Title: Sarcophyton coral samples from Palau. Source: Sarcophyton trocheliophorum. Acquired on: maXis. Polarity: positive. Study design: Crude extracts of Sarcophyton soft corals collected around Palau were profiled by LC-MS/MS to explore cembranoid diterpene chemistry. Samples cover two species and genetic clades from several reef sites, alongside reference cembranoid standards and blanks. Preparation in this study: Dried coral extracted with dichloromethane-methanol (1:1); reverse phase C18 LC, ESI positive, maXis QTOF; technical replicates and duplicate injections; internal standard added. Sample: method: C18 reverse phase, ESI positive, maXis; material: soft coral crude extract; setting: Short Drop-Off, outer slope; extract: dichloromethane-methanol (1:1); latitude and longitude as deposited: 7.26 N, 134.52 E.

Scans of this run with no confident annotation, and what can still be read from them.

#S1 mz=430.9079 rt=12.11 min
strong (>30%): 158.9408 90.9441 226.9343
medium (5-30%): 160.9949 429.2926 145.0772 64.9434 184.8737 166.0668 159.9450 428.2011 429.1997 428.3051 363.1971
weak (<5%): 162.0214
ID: Reads as inorganic or metal-containing ion.

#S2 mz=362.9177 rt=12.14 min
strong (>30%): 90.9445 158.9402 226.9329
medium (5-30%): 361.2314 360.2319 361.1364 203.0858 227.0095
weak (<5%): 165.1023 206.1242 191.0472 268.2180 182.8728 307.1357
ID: Reads as inorganic or metal-containing ion.

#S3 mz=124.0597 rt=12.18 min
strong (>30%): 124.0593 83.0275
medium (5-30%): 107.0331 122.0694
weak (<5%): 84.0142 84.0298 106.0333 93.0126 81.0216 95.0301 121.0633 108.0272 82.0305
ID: Ion formula probably C2H7N5Na+. This spectrum alone may not be enough to confirm it.

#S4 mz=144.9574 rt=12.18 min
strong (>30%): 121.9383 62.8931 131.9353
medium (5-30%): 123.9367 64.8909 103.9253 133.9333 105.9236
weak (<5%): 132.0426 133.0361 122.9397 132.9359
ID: Reads as inorganic or metal-containing ion.

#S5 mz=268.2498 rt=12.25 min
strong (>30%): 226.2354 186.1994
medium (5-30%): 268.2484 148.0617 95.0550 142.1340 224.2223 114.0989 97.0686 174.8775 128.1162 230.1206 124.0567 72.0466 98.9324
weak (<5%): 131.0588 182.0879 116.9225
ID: Small ions: 142.1340 C7H16N3+.

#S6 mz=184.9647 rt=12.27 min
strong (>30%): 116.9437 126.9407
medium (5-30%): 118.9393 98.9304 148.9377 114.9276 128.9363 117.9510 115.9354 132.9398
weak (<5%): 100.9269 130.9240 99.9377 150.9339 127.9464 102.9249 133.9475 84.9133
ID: Reads as inorganic or metal-containing ion.

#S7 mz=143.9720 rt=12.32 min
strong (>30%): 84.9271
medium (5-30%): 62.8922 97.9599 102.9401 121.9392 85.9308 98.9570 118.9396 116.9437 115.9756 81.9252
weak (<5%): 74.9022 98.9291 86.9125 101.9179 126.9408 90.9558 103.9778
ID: Reads as inorganic or metal-containing ion.

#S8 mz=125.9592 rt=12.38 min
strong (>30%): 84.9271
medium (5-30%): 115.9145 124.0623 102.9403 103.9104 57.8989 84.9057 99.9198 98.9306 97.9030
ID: Reads as inorganic or metal-containing ion.

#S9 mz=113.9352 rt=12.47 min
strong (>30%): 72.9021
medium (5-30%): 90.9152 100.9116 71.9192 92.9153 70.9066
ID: Reads as inorganic or metal-containing ion.
